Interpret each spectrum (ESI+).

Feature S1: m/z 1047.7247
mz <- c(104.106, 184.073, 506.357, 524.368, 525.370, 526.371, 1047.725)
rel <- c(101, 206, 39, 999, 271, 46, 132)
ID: Composition C52H109N2O14P2+; not identified further. Some main peaks are unassigned, so the spectrum may be mixed. RT 6.8 min.

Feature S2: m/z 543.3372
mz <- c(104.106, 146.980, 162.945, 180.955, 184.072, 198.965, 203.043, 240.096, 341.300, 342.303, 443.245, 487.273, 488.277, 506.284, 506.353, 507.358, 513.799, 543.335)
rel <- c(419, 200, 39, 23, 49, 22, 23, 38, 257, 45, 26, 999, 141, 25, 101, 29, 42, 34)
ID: Neutral losses: C4H8 to 487.273. By mass alone: 104.106 C5H14NO+. RT 6.8 min.

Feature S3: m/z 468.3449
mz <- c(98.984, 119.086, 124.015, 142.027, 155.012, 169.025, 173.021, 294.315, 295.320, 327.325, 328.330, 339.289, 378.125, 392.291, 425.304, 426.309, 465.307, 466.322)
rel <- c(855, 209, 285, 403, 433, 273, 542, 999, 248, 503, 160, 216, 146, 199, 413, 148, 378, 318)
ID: Likely the lipid LPE O-18:0 (C23H50NO6P, [M+H]+). This scan alone may not settle the call. RT 6.9 min.
Assigned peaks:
  425.304 C21H46O6P+ (loss of C2H5N)
  392.291 C20H43NO4P+ (loss of C3H8O2)
  339.289 C21H39O3+ (loss of C2H12NO3P)
  327.325 C21H43O2+ (loss of C2H8NO4P)
  294.315 C20H40N+ (loss of C3H11O6P)
  173.021 C3H10O6P+
  169.025 C4H10O5P+
  142.027 C2H9NO4P+
  124.015 C2H7NO3P+
  119.086 C9H11+
  98.984 H4O4P+

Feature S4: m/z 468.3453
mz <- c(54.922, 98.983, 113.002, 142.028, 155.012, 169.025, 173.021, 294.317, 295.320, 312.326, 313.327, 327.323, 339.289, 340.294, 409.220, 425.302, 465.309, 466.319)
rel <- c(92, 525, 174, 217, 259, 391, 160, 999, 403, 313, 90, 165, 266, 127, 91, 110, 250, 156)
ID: Best ion formula, uncertain: C23H51NO6P+. This scan alone may not settle the call. RT 7.0 min.
Assigned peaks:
  425.302 C21H46O6P+ (loss of C2H5N)
  339.289 C21H39O3+ (loss of C2H12NO3P)
  312.326 C20H42NO+ (loss of C3H9O5P)
  294.317 C20H40N+ (loss of C3H11O6P)
  173.021 C3H10O6P+
  169.025 C4H10O5P+
  98.983 H4O4P+

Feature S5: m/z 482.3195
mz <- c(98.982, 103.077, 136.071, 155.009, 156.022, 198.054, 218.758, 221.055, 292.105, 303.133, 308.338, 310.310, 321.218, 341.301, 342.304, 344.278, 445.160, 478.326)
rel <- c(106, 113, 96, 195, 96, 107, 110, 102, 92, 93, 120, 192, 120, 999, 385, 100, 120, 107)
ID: Neutral losses: C2H8NO4P to 341.301. By mass alone: 103.077 C5H11O2+. RT 7.3 min.

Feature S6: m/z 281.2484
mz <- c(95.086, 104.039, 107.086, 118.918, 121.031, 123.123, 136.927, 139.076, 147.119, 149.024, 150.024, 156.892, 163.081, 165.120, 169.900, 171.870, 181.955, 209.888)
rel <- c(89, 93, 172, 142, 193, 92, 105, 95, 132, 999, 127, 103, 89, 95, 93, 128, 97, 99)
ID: Best ion formula, uncertain: C18H33O2+. This scan alone may not settle the call. Some main peaks are unassigned, so the spectrum may be mixed. RT 7.3 min.

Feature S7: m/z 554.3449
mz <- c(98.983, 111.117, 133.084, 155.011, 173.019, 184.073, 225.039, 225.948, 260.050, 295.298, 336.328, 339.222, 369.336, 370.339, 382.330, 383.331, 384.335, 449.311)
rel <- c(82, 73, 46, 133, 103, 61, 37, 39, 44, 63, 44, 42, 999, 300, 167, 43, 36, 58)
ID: Likely the lipid LPS 20:0 (C26H52NO9P, [M+H]+). RT 7.5 min.
Assigned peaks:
  382.330 C23H44NO3+ (loss of C3H9O6P)
  369.336 C23H45O3+ (loss of C3H8NO6P)
  336.328 C22H42NO+
  295.298 C20H39O+
  184.073 C5H15NO4P+
  155.011 C3H8O5P+
  111.117 C8H15+
  98.983 H4O4P+

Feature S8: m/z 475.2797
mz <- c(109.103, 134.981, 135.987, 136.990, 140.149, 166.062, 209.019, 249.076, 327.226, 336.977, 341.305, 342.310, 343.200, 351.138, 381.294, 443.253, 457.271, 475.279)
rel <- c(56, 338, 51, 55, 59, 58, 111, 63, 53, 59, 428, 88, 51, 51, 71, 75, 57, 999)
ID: [M+Na]+ of C22H45O7P; a weak lead is CCCCCCCCCCCCCCCCCC(=O)OCC(O)COP(=O)(O)OC or something close to it. RT 7.7 min.

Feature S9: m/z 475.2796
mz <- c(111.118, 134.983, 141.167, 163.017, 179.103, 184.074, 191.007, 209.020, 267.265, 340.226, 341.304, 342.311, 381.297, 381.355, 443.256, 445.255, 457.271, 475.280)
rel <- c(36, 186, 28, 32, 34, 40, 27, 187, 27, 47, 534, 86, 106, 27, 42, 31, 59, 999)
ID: [M+Na]+ of C22H45O7P; a weak lead is CCCCCCCCCCCCCCCCCC(=O)OCC(O)COP(=O)(O)OC or something close to it. Likely class: Glycerophospholipids. RT 7.8 min.
Chance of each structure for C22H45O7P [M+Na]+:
  CCCCCCCCCCCCCCCCCC(=O)OCC(O)COP(=O)(O)OC, p=67%
  something else, p=33%
Assigned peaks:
  475.280 precursor
  457.271 C22H43NaO6P+ (loss of H2O)
  443.256 C21H41NaO6P+ (loss of CH4O)
  381.297 C21H42NaO4+ (loss of CH3O3P)
  341.304 C21H41O3+ (loss of CH4NaO4P)
  191.007 C4H9NaO5P+
  179.103 C9H16NaO2+
  111.118 C8H15+

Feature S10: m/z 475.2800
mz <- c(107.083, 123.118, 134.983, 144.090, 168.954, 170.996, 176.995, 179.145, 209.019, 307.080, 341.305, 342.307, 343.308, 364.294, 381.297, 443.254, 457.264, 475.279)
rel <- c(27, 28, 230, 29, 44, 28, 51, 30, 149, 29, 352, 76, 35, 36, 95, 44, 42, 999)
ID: [M+Na]+ of C22H45O7P; a weak lead is CCCCCCCCCCCCCCCCCC(=O)OCC(O)COP(=O)(O)OC or something close to it. Likely class: Glycerophospholipids. RT 7.8 min.
Chance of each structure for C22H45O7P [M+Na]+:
  CCCCCCCCCCCCCCCCCC(=O)OCC(O)COP(=O)(O)OC, p=67%
  something else, p=33%
Assigned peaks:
  475.279 precursor
  443.254 C21H41NaO6P+ (loss of CH4O)
  381.297 C21H42NaO4+ (loss of CH3O3P)
  341.305 C21H41O3+ (loss of CH4NaO4P)
  134.983 CH5NaO4P+
  123.118 C9H15+

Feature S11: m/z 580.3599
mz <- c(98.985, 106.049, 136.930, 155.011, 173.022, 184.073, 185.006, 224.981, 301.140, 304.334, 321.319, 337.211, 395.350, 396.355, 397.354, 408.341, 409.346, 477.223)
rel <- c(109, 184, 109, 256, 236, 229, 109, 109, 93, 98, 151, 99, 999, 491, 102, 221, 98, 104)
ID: A weak lead: LPS 22:1, C28H54NO9P, [M+H]+. RT 7.8 min.
Assigned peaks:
  395.350 C25H47O3+ (loss of C3H8NO6P)
  301.140 C11H26O7P+
  224.981 C5H6O8P+
  184.073 C5H15NO4P+
  155.011 C3H8O5P+
  106.049 C3H8NO3+
  98.985 H4O4P+

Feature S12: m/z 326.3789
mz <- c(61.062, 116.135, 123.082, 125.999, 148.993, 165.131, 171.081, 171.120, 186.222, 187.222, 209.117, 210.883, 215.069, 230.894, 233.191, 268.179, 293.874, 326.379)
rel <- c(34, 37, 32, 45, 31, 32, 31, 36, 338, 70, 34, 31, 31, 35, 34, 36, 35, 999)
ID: [M]+ of C22H48N; a weak lead is Didecyl-dimethylammonium, CCCCCCCCCC[N+](C)(C)CCCCCCCCCC or something close to it. RT 7.8 min.

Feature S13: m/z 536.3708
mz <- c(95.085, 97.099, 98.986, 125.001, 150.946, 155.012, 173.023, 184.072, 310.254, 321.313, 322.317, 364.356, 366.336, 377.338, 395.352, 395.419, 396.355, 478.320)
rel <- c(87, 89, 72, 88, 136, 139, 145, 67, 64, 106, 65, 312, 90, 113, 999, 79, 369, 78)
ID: Best ion formula, uncertain: C27H55NO7P+. Likely class: Glycerophospholipids. RT 7.9 min.
Assigned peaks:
  395.352 C25H47O3+ (loss of C2H8NO4P)
  366.336 C23H44NO2+ (loss of C4H11O5P)
  364.356 C24H46NO+ (loss of C3H9O6P)
  321.313 C22H41O+
  125.001 C2H6O4P+
  98.986 H4O4P+
  95.085 C7H11+

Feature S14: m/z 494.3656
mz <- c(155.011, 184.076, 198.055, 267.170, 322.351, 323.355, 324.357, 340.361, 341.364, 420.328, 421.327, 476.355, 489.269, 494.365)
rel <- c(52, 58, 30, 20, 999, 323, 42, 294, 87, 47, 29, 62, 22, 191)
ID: Composition C25H53NO6P+; not identified further. This scan alone may not settle the call. RT 8.0 min.

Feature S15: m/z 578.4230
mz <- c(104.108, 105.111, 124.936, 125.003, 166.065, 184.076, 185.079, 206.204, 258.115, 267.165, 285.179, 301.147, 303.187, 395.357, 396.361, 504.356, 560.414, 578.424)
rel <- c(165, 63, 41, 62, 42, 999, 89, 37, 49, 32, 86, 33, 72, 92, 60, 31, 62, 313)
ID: A weak lead: LPC 22:1, C30H60NO7P, [M+H]+. RT 8.0 min.
Assigned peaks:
  578.424 precursor
  396.361 C28H46N+ (loss of C2H15O7P)
  184.076 C12H10NO+
  166.065 C12H8N+
  104.108 C5H14NO+

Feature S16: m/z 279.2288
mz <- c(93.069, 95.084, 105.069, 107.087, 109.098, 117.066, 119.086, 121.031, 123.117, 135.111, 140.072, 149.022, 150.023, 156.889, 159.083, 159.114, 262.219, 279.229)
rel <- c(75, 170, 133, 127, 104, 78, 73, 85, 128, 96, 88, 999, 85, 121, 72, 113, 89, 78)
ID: No confident match or formula. RT 8.0 min.

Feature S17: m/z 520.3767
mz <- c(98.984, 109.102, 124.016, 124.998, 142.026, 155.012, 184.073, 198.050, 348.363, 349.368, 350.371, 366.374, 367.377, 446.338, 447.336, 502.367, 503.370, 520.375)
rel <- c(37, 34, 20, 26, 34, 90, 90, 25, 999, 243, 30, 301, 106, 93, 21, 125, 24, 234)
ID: Likely the lipid LPE O-22:2 (C27H54NO6P, [M+H]+). RT 8.2 min.
Assigned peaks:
  520.375 precursor
  502.367 C27H53NO5P+ (loss of H2O)
  446.338 C24H49NO4P+ (loss of C3H6O2)
  366.374 C24H48NO+ (loss of C3H7O5P)
  348.363 C24H46N+ (loss of C3H9O6P)
  184.073 C5H15NO4P+

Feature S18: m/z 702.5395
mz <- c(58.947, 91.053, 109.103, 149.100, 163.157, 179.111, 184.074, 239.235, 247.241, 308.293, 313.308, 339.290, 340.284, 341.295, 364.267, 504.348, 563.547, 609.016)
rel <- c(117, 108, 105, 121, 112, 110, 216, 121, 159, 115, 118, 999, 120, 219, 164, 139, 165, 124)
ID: Best ion formula, uncertain: C39H77NO7P+. RT 8.2 min.
Assigned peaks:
  504.348 C26H51NO6P+ (loss of C13H26O)
  340.284 C20H38NO3+
  339.290 C21H39O3+
  313.308 C20H41O2+
  308.293 C20H38NO+
  247.241 C18H31+
  184.074 C5H15NO4P+
  91.053 C7H7+

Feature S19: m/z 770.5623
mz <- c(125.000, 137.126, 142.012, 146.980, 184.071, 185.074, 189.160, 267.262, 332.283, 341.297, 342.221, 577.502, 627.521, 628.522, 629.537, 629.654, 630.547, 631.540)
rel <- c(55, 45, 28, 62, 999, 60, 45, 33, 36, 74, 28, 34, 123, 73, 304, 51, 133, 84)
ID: Best ion formula, uncertain: C43H81NO8P+. This scan alone may not settle the call. RT 8.2 min.

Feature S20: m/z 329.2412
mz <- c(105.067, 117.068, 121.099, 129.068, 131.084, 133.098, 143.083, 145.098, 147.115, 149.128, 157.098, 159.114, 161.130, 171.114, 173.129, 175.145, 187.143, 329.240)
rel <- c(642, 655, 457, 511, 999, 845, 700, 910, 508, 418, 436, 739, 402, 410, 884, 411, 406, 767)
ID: Unknown. RT 8.6 min.

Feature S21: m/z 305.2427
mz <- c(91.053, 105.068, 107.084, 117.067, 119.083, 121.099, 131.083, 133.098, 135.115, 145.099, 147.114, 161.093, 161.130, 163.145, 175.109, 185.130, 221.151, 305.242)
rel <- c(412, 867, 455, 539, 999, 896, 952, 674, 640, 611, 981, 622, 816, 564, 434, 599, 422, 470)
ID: Unassigned. RT 8.6 min.

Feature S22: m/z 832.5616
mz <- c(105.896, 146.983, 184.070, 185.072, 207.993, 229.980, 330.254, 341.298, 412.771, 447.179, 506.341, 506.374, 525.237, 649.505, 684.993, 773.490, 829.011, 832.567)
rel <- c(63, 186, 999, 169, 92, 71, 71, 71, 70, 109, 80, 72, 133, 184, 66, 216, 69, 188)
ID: Best ion formula, uncertain: C44H83NO11P+. This scan alone may not settle the call. RT 8.7 min.

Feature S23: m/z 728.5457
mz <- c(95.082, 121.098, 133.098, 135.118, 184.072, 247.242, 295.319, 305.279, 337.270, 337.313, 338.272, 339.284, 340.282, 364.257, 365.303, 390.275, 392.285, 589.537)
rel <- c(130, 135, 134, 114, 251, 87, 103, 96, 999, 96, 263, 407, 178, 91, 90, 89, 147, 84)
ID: By mass alone: 135.118 C10H15+. RT 8.8 min.

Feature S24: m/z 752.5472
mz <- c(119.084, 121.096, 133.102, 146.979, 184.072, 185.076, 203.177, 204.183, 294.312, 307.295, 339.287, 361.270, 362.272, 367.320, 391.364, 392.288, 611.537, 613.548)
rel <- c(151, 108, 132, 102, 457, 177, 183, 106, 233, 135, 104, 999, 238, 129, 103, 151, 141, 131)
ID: By mass alone: 133.102 C10H13+, 121.096 C4H13N2O2+. RT 8.8 min.

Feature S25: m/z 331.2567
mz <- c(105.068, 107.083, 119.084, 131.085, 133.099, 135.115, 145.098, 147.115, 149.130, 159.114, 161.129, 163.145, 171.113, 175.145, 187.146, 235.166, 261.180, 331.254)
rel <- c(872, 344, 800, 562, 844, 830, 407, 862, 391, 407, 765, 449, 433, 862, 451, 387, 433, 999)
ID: No confident match or formula. RT 8.9 min.

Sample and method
Sample origin: Homo sapiens
Mass spectrometer: maXis
Study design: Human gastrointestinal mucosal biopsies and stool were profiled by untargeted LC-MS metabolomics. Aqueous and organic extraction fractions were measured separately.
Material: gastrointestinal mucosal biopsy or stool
Method: organic extract, maXis
Dataset: Human dataset
Accession: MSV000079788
